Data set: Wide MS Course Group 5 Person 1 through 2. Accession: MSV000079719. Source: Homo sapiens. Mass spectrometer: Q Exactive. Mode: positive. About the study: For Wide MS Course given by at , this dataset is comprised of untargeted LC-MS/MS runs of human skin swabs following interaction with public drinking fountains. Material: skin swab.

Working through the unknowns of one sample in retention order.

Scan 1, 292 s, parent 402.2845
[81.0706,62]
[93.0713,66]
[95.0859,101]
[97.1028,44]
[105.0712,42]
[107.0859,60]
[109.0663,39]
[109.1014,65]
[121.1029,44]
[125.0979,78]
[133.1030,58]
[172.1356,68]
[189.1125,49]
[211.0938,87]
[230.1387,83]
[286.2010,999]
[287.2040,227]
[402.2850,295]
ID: Formula candidates: C21H40NO6+ 0.49. By mass alone: 109.1014 C8H13+, 107.0859 C8H11+, 95.0859 C7H11+, 81.0706 C6H9+.

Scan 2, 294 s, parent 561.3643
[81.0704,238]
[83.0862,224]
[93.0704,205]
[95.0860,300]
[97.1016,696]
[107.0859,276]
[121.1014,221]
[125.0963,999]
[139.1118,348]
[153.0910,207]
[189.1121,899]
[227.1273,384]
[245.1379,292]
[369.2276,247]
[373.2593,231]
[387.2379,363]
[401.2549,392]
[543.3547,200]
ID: Formula candidates: C29H53O10+ 0.73; C30H49N4O6+ 0.21. Top candidate: [M+H]+ of C29H52O10. Under C29H53O10+: peaks explained: 543.3547 C29H51O9+, 401.2549 C21H37O7+, 387.2379 C20H35O7+, 373.2593 C20H37O6+, 369.2276 C20H33O6+, 245.1379 C12H21O5+, 227.1273 C12H19O4+, 189.1121 C9H17O4+, 153.0910 C9H13O2+, 139.1118 C9H15O+, 107.0859 C8H11+, 97.1016 C7H13+, 95.0860 C7H11+, 93.0704 C7H9+, 83.0862 C6H11+, 81.0704 C6H9+. Losses from the precursor: H2O to 543.3547.

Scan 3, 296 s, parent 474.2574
[81.0704,186] (C6H9+)
[83.0861,118] (C6H11+)
[91.0579,420]
[93.0704,136] (C7H9+)
[95.0860,177] (C7H11+)
[97.1027,105]
[107.0858,130] (C8H11+)
[120.9663,999]
[121.1013,149]
[164.0082,898] (C2H8NNaO4P+)
[285.0094,386]
[286.0100,132]
[299.0612,239]
[311.2577,959] (C19H35O3+)
[312.2610,227]
[335.2572,124] (C19H36NaO3+)
[431.2165,807] (C19H37NaO7P+)
[432.2195,215]
ID: Composition C21H42NNaO7P+; not identified further. Likely class: Glycerophospholipids.

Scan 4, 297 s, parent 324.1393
[81.0705,225] (C6H9+)
[95.0860,163] (C7H11+)
[99.0807,94] (C6H11O+)
[107.0495,199] (C7H7O+)
[109.1015,112] (C8H13+)
[115.0393,120] (C5H7O3+)
[123.1170,545] (C9H15+)
[133.0648,255] (C9H9O+)
[147.0805,92] (C10H11O+)
[151.0753,298] (C9H11O2+)
[155.0314,999] (C5H8NaO4+)
[161.0596,133] (C10H9O2+)
[176.0831,472] (C11H12O2+•)
[177.0891,204]
[185.0958,104] (C13H13O+)
[277.1409,670]
[278.1448,111]
[324.1400,287] (C14H23NNaO6+ precursor)
ID: Ion formula probably C14H23NNaO6+.

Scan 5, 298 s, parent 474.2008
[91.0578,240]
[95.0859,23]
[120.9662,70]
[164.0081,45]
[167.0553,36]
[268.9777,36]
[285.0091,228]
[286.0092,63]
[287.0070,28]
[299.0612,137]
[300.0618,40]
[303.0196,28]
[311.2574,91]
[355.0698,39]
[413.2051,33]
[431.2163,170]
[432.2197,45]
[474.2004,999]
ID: By mass alone: 95.0859 C7H11+.

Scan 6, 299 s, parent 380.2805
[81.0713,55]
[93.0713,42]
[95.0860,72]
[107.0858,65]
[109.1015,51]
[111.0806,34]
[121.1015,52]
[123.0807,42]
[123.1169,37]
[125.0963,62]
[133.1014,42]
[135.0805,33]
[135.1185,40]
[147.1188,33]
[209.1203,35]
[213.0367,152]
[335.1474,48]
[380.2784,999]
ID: Ion formula probably C22H38NO4+.

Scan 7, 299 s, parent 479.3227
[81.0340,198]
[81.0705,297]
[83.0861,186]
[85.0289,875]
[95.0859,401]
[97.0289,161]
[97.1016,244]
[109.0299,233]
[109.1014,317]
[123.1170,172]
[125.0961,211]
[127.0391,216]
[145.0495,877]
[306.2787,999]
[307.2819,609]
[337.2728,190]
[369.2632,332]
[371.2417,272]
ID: By mass alone: 127.0391 C6H7O3+, 123.1170 C9H15+, 109.1014 C8H13+, 97.1016 C7H13+, 97.0289 C5H5O2+, 95.0859 C7H11+, 85.0289 C4H5O2+, 83.0861 C6H11+, 81.0705 C6H9+, 81.0340 C5H5O+.

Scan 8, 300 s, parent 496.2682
[81.0705,66] (C6H9+)
[86.0970,145] (C5H12N+)
[88.0407,87]
[93.0703,50] (C7H9+)
[95.0860,76] (C7H11+)
[104.1073,409] (C5H14NO+)
[105.1119,109]
[107.0859,67] (C8H11+)
[109.1014,57] (C8H13+)
[121.1028,57]
[125.0000,76] (C2H6O4P+)
[155.0103,51] (C3H8O5P+)
[184.0733,999] (C5H15NO4P+)
[185.0769,294]
[186.0806,102]
[311.2578,298] (C19H35O3+)
[312.2614,76]
[477.3172,54]
ID: A weak lead: LPS 16:1, C22H42NO9P, [M+H]+.

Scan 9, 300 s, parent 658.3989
[81.0704,283] (C6H9+)
[83.0861,218] (C6H11+)
[85.0290,455] (C4H5O2+)
[95.0860,395] (C7H11+)
[97.0289,419] (C5H5O2+)
[97.1016,289] (C7H13+)
[109.0287,412] (C6H5O2+)
[109.1015,260] (C8H13+)
[111.1171,236] (C8H15+)
[123.1170,209] (C9H15+)
[127.0391,395] (C6H7O3+)
[145.0495,717] (C6H9O4+)
[225.2212,186] (C15H29O+)
[227.1310,195] (C15H17NO+•)
[369.2635,999]
[370.2670,262]
[387.2738,723] (C21H39O6+)
[388.2769,204]
ID: Ion formula probably C30H60NO14+.

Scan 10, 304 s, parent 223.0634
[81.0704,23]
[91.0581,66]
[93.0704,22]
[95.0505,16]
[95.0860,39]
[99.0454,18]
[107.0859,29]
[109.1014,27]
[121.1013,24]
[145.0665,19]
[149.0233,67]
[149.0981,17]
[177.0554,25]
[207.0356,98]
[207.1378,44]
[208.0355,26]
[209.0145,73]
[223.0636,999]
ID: By mass alone: 107.0859 C8H11+, 95.0860 C7H11+, 93.0704 C7H9+, 81.0704 C6H9+.

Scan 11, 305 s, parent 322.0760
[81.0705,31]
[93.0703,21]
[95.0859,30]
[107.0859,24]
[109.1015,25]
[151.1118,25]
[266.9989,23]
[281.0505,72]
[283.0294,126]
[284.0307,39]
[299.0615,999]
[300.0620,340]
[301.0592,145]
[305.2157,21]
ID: Reads as siloxane background ion.

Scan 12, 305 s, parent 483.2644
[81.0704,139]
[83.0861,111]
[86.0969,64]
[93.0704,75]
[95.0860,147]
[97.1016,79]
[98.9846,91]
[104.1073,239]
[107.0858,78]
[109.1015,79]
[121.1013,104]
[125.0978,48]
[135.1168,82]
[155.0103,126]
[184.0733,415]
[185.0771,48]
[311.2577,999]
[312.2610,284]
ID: By mass alone: 135.1168 C10H15+, 109.1015 C8H13+, 107.0858 C8H11+, 104.1073 C5H14NO+, 97.1016 C7H13+, 95.0860 C7H11+, 93.0704 C7H9+, 86.0969 C5H12N+, 83.0861 C6H11+, 81.0704 C6H9+.

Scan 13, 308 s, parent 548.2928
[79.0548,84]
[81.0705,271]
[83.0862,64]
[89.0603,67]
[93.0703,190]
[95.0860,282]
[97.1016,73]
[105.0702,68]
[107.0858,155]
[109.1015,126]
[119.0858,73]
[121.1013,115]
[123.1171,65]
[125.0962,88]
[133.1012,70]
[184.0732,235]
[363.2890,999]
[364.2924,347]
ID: By mass alone: 133.1012 C10H13+, 123.1171 C9H15+, 119.0858 C9H11+, 109.1015 C8H13+, 107.0858 C8H11+, 105.0702 C8H9+, 97.1016 C7H13+, 95.0860 C7H11+, 93.0703 C7H9+, 89.0603 C4H9O2+, 83.0862 C6H11+, 81.0705 C6H9+, 79.0548 C6H7+.

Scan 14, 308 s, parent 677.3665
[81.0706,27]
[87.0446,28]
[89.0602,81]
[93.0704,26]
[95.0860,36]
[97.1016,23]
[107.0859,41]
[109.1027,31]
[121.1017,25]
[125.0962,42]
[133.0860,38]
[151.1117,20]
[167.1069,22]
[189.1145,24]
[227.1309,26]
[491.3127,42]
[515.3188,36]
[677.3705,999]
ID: By mass alone: 133.0860 C6H13O3+, 107.0859 C8H11+, 97.1016 C7H13+, 95.0860 C7H11+, 93.0704 C7H9+, 89.0602 C4H9O2+, 87.0446 C4H7O2+, 81.0706 C6H9+.

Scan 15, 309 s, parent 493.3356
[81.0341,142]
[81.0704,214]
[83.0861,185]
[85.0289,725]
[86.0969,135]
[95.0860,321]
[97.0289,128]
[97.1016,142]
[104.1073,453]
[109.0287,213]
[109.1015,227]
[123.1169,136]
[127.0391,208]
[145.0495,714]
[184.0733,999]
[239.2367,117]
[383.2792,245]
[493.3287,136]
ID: By mass alone: 127.0391 C6H7O3+, 123.1169 C9H15+, 109.1015 C8H13+, 109.0287 C6H5O2+, 104.1073 C5H14NO+, 97.1016 C7H13+, 97.0289 C5H5O2+, 95.0860 C7H11+, 86.0969 C5H12N+, 85.0289 C4H5O2+, 83.0861 C6H11+, 81.0704 C6H9+, 81.0341 C5H5O+.

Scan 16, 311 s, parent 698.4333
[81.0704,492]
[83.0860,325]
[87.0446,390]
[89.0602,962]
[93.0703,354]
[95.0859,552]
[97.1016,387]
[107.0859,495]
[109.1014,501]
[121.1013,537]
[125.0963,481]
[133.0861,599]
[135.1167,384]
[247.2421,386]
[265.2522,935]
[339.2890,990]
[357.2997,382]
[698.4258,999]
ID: Formula candidates: C33H64NO14+ 0.56. Under C33H64NO14+: peaks explained: 357.2997 C21H41O4+, 339.2890 C21H39O3+, 265.2522 C18H33O+, 247.2421 C18H31+, 135.1167 C10H15+, 133.0861 C6H13O3+, 109.1014 C8H13+, 107.0859 C8H11+, 97.1016 C7H13+, 95.0859 C7H11+, 93.0703 C7H9+, 89.0602 C4H9O2+, 87.0446 C4H7O2+, 83.0860 C6H11+, 81.0704 C6H9+.

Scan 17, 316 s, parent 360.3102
[81.0704,51] (C6H9+)
[86.0605,65] (C4H8NO+)
[95.0859,69] (C7H11+)
[102.0553,124] (C4H8NO2+)
[105.0338,444] (C7H5O+)
[121.1012,50]
[163.0752,999]
[164.0786,139]
[264.2682,424] (C18H34N+)
[265.2515,120]
[265.2727,73]
[282.2787,597] (C18H36NO+)
[283.2821,150]
[300.2892,91] (C18H38NO2+)
[306.2785,57] (C20H36NO+)
[324.2892,156] (C20H38NO2+)
[342.2998,553] (C20H40NO3+)
[343.3033,162]
ID: Composition C20H42NO4+; not identified further.

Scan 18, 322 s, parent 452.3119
[81.0705,64] (C6H9+)
[84.0813,89] (C5H10N+)
[89.0603,64]
[95.0860,97] (C7H11+)
[97.1017,48] (C7H13+)
[107.0859,55] (C8H11+)
[109.1014,72] (C8H13+)
[155.0103,91] (C3H8O5P+)
[280.2996,999] (C19H38N+)
[281.3029,254]
[298.3102,483] (C19H40NO+)
[299.3134,114]
[311.2578,76] (C19H35O3+)
[313.2734,48] (C19H37O3+)
[378.2767,67] (C19H41NO4P+)
[434.3028,219] (C22H45NO5P+)
[435.3080,67]
[452.3137,364] (C22H47NO6P+ precursor)
ID: A weak lead: LPE O-17:1, C22H46NO6P, [M+H]+.

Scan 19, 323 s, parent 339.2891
[79.0548,111] (C6H7+)
[81.0705,446] (C6H9+)
[83.0861,354] (C6H11+)
[93.0704,195] (C7H9+)
[95.0859,442] (C7H11+)
[97.1016,289] (C7H13+)
[107.0859,248] (C8H11+)
[109.1014,295] (C8H13+)
[121.1014,273]
[123.1171,124] (C9H15+)
[135.1169,232] (C10H15+)
[149.1324,122] (C11H17+)
[277.2166,118] (C18H29O2+)
[295.2270,116] (C18H31O3+)
[300.0619,759]
[301.0592,561]
[302.0596,125]
[339.2889,999] (C21H39O3+ precursor)
ID: Composition C21H39O3+; not identified further.
Structure candidates for C21H38O3 [M+H]+, most likely first: Glycidyl oleate, CCCCCCCCC=CCCCCCCCC(=O)OCC1CO1, p=16%; 3-hydroxyprop-2-enyl octadec-9-enoate, CCCCCCCCC=CCCCCCCCC(=O)OCC=CO, p=3%; not listed, p=81%

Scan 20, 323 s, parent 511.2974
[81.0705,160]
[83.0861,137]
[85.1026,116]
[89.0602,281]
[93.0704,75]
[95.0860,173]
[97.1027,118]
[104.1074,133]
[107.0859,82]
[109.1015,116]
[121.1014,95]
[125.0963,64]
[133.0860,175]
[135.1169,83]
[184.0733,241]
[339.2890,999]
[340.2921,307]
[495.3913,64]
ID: By mass alone: 135.1169 C10H15+, 133.0860 C6H13O3+, 109.1015 C8H13+, 107.0859 C8H11+, 104.1074 C5H14NO+, 95.0860 C7H11+, 93.0704 C7H9+, 89.0602 C4H9O2+, 83.0861 C6H11+, 81.0705 C6H9+.

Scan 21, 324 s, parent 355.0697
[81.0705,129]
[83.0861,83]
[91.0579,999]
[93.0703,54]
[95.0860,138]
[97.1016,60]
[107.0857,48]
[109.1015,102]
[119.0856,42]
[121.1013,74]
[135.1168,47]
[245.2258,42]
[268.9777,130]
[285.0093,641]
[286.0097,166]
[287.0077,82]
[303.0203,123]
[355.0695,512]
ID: By mass alone: 109.1015 C8H13+, 97.1016 C7H13+, 95.0860 C7H11+, 93.0703 C7H9+, 83.0861 C6H11+, 81.0705 C6H9+.

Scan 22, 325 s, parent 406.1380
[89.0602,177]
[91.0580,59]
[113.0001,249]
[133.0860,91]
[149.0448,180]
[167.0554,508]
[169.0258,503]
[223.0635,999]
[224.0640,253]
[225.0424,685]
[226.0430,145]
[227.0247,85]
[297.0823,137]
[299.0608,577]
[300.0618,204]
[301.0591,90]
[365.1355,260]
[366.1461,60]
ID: Reads as siloxane background ion.

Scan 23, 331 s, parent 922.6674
[83.0861,32]
[85.1017,193] (C6H13+)
[87.0445,190] (C4H7O2+)
[89.0602,999] (C4H9O2+)
[90.0635,47]
[97.1017,33]
[99.1171,34]
[117.0912,121] (C6H13O2+)
[131.0703,55] (C6H11O3+)
[133.0860,585] (C6H13O3+)
[134.0892,33]
[161.1169,33]
[175.0961,41] (C8H15O4+)
[177.1120,185] (C8H17O4+)
[183.2104,41] (C13H27+)
[221.1377,43] (C10H21O5+)
[271.2632,31]
[501.2552,52] (C21H41O13+)
ID: Likely formula C45H92O17 ([M+NH4]+, ion C45H96NO17+).
Structure candidates for C45H92O17 [M+NH4]+, most likely first: CCCCCCCCCCCCCOCCOCCOCCOCCOCCOCCOCCOCCOCCOCCOCCOCCOCCOCCOCCOCCO, p=41%; CC(C)CCCCCCCCCCOCCOCCOCCOCCOCCOCCOCCOCCOCCOCCOCCOCCOCCOCCOCCOCCO, p=3%; not listed, p=56%

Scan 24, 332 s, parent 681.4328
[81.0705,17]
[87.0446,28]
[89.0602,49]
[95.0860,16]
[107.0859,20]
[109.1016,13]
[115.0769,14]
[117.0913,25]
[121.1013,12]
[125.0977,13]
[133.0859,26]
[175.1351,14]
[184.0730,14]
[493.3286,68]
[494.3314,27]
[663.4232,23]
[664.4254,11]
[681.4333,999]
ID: Formula candidates: C36H61N2O10+ 0.28. Losses from the precursor: H2O to 663.4232. By mass alone: 117.0913 C6H13O2+, 109.1016 C8H13+, 107.0859 C8H11+, 95.0860 C7H11+, 89.0602 C4H9O2+, 87.0446 C4H7O2+, 81.0705 C6H9+.

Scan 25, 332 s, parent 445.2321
[177.0286,43] (C4H11NaO4P+)
[179.0678,136] (C8H12NaO3+)
[180.0711,14]
[231.0392,17] (C7H13NaO5P+)
[259.0338,145] (C8H13NaO6P+)
[260.0374,14]
[287.1017,45] (C11H21NaO5P+)
[315.0964,174] (C12H21NaO6P+)
[316.0998,27]
[333.1070,61] (C12H23NaO7P+)
[343.1638,59] (C15H29NaO5P+)
[344.1681,11]
[345.1803,16] (C15H31NaO5P+)
[371.1591,49] (C16H29NaO6P+)
[372.1632,12]
[389.1696,184] (C16H31NaO7P+)
[390.1732,42]
[445.2323,999] (C20H39NaO7P+ precursor)
ID: [M+Na]+ of C20H39O7P; best candidate, uncertain: dibutyl 2-dibutoxyphosphorylbutanedioate, CCCCOC(=O)CC(C(=O)OCCCC)P(=O)(OCCCC)OCCCC.
Structure candidates for C20H39O7P [M+Na]+, most likely first: dibutyl 2-dibutoxyphosphorylbutanedioate, CCCCOC(=O)CC(C(=O)OCCCC)P(=O)(OCCCC)OCCCC, p=53%; CC(C)COC(=O)CC(C(=O)OCC(C)C)P(=O)(OCC(C)C)OCC(C)C (in silico), p=6%; not listed, p=41%
